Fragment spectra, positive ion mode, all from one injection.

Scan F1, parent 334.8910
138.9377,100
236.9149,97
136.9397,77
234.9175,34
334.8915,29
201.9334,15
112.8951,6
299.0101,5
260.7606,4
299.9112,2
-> Likely inorganic or metal-containing ion. (p = 0.80). tR 0.4 min.

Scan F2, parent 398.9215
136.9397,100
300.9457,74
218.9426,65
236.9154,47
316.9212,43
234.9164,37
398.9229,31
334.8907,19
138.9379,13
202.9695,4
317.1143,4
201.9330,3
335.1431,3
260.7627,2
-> Likely inorganic or metal-containing ion. (p = 0.80). tR 0.4 min.

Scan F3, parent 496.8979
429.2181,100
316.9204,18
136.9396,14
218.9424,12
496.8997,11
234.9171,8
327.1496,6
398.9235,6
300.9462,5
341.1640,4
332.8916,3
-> Likely inorganic or metal-containing ion. (p = 0.80). tR 0.4 min.

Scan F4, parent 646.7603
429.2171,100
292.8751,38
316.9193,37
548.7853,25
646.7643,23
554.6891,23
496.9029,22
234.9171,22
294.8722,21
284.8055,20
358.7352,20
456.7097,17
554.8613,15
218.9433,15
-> Likely inorganic or metal-containing ion. (p = 0.65). tR 0.4 min.

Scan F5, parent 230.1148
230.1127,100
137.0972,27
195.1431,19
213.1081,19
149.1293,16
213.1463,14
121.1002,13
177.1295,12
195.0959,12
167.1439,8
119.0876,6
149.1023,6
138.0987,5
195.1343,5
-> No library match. Formula: undetermined. tR 0.4 min.

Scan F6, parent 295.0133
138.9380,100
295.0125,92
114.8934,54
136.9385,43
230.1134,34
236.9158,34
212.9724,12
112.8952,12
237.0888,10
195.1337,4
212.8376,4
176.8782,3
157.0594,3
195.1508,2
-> Likely inorganic or metal-containing ion. (p = 0.80). tR 0.4 min.

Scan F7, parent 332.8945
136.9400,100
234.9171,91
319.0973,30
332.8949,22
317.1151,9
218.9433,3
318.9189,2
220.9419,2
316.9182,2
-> Likely inorganic or metal-containing ion. (p = 0.80). tR 0.4 min.

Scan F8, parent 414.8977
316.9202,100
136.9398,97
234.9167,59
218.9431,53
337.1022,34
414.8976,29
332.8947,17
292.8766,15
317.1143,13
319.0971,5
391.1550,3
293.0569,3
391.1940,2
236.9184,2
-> Likely inorganic or metal-containing ion. (p = 0.80). tR 0.4 min.

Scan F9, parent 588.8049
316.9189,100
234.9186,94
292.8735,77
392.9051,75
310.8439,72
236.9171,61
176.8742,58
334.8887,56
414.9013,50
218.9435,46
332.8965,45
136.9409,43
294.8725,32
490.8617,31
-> Likely inorganic or metal-containing ion. (p = 0.65). tR 0.5 min.

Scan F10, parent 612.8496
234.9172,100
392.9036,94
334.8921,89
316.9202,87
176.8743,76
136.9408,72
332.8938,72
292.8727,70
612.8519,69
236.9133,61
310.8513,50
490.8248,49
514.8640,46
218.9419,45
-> Likely inorganic or metal-containing ion. (p = 0.80). tR 0.5 min.

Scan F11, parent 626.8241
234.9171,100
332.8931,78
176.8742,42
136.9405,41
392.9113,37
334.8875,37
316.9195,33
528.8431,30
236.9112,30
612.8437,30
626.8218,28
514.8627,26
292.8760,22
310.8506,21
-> Likely inorganic or metal-containing ion. (p = 0.65). tR 0.5 min.

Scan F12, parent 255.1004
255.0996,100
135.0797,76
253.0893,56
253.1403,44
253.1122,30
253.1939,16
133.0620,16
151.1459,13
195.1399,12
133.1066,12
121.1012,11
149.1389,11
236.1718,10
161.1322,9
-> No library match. Formula: undetermined. Low-mass fragments fit 121.1012 C9H13+. tR 0.5 min.

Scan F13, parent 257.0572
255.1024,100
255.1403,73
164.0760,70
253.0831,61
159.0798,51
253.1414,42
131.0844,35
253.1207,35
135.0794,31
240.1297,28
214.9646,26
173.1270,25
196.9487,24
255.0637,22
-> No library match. Formula: undetermined. Precursor loses H3PO4 to 159.0798. tR 0.5 min.

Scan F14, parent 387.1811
387.1779,100 [precursor]
105.0696,94 [C8H9+]
121.0646,20 [C8H9O+]
343.1168,18 [C19H19O6+]
371.1470,13 [C21H23O6+]
371.1061,13
321.0922,10
371.1827,9
343.1477,8
321.1470,5 [C21H21O3+]
119.0500,5 [C8H7O+]
267.1176,5 [C21H15+]
343.2406,4
343.2186,4
-> C22H27O6+; most likely C22H26O6 as [M+H]+. No structure assigned. (p = 0.75). tR 0.5 min.
Possible structures for C22H26O6 [M+H]+ (probability): Cc1ccc(C2OC3COC(c4ccc(C)cc4)OC3C(C(O)CO)O2)cc1 (43%); Cc1ccc(C2OC3COC(c4ccccc4C)OC3C(C(O)CO)O2)cc1 (6%); Cc1cccc(C2OC3COC(c4cccc(C)c4)OC3C(C(O)CO)O2)c1 (5%); other (46%)

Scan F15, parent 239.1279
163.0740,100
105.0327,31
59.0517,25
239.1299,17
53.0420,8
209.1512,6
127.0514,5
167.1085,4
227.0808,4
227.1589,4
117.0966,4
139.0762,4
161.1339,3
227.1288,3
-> Composition C13H19O4+; not identified further. This scan alone may not settle the call. tR 0.5 min.

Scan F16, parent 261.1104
163.0750,100 [C10H11O2+]
261.1096,58 [precursor]
239.1276,24
239.1651,6
244.1609,6
226.1689,5
244.2118,5
227.1259,5
137.0973,5
179.1030,5 [C9H16NaO2+]
208.1752,3
133.0643,3
239.2055,3
133.1122,3
-> Tentative composition C13H18NaO4+. (p = 0.59). tR 0.5 min.

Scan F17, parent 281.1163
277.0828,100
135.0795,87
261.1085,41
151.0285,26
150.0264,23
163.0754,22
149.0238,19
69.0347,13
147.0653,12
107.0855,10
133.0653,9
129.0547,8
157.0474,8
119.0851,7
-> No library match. Formula: undetermined. Precursor loses HF to 261.1085. Low-mass fragments fit 119.0851 C9H11+, 107.0855 C8H11+. tR 0.5 min.

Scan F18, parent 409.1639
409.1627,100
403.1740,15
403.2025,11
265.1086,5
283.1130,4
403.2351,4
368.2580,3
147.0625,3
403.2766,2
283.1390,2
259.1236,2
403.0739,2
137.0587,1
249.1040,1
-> Tentative composition C22H26NaO6+. This scan alone may not settle the call. tR 0.6 min.

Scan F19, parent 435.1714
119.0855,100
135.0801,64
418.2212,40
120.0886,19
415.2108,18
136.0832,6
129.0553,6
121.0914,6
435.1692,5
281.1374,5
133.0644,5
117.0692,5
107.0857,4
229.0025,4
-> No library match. Formula: undetermined. Low-mass fragments fit 129.0553 C6H9O3+, 119.0855 C9H11+, 117.0692 C9H9+. tR 0.6 min.

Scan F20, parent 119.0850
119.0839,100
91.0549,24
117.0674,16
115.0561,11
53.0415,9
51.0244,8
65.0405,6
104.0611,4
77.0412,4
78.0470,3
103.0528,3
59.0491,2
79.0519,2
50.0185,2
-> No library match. Formula: undetermined. Low-mass fragments fit 91.0549 C7H7+. Commonly read as 91.0549 (benzyl or tropylium), though other structures fit. tR 0.6 min.

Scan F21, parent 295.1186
133.0639,100 [C9H9O+]
277.2105,25
149.0240,12 [C8H5O3+]
249.2187,11
277.1084,8 [C15H17O5+]
123.0797,7 [C8H11O+]
151.0731,6
277.2357,5
119.0854,5 [C9H11+]
161.1344,4
129.0750,4
137.0973,3
127.0859,3
53.0394,2
-> Tentative composition C15H19O6+. (p = 0.60). tR 0.6 min.

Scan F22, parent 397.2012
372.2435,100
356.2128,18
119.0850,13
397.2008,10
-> Tentative composition C24H29O5+. This scan alone may not settle the call. Much of the strong signal is not assigned to this ion. tR 0.6 min.

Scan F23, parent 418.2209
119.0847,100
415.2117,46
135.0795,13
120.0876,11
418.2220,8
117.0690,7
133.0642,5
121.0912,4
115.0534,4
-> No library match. Formula: undetermined. Low-mass fragments fit 119.0847 C9H11+, 117.0690 C9H9+. tR 0.6 min.

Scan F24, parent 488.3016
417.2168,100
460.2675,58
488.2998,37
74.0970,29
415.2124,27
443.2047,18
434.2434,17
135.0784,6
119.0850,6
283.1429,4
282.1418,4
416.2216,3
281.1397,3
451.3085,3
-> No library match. Ranked ion formulas (unconfirmed): C28H42NO6+ (70% of fragment height). Assuming C28H42NO6+: fragments: 460.2675 C26H38NO6+, 415.2124 C24H31O6+, 119.0850 C9H11+, 74.0970 C4H12N+. Precursor loses C2H4 to 460.2675. tR 0.6 min.

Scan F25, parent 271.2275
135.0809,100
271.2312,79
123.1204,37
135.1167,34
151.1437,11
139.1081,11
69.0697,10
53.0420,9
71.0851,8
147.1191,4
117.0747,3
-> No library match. Formula: undetermined. Low-mass fragments fit 71.0851 C5H11+, 69.0697 C5H9+. tR 0.7 min.

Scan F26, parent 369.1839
313.1191,100 [C17H17N2O4+]
369.1804,76 [precursor]
83.0500,24 [C5H7O+]
257.0559,17 [C13H9N2O4+]
175.0140,13
227.0491,9
129.0713,7
133.0652,7 [C9H9O+]
147.1215,6
57.0735,5
55.0587,4
59.0652,4
147.1109,3
135.0880,3
-> Tentative composition C21H25N2O4+. (p = 0.73). tR 0.8 min.

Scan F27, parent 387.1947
387.1934,100 [precursor]
331.1305,93 [C17H19N2O5+]
175.0148,40
313.1193,19 [C17H17N2O4+]
370.1846,18
369.1822,14 [C21H25N2O4+]
314.1221,12
275.0677,10 [C13H11N2O5+]
231.0778,6 [C12H11N2O3+]
227.0462,3
83.0496,3
257.0574,2
-> Tentative composition C21H27N2O5+. This scan alone may not settle the call. (p = 0.58). tR 0.8 min.

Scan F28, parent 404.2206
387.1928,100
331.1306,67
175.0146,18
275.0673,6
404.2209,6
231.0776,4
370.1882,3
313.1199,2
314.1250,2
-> Likely metal adduct ion. (p = 0.57). tR 0.8 min.

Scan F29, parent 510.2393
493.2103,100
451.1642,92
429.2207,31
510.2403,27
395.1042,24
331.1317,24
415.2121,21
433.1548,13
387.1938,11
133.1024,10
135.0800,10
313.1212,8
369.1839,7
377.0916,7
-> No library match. Ranked ion formulas (unconfirmed): C31H32N3O4+ (87% of fragment height). Assuming C31H32N3O4+: fragments: 493.2103 C31H29N2O4+, 451.1642 C28H23N2O4+, 433.1548 C28H21N2O3+, 395.1042 C24H15N2O4+, 369.1839 C26H25O2+, 331.1317 C22H19O3+, 313.1212 C22H17O2+, 135.0800 C9H11O+. Precursor loses NH3 to 493.2103, C3H9N to 451.1642. tR 0.8 min.

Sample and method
Organism: Mus musculus
Material: retinal tissue
Time: 1 year old
Genotype: Abca1/Abcg1 double knockout, cone specific
Study: Metabolomics Workbench ST000682 - GNPS - Retinal tissue knockout to study efflux of cholesterol (AGCA1/G1 double KO - TY and LysM cre) - part II
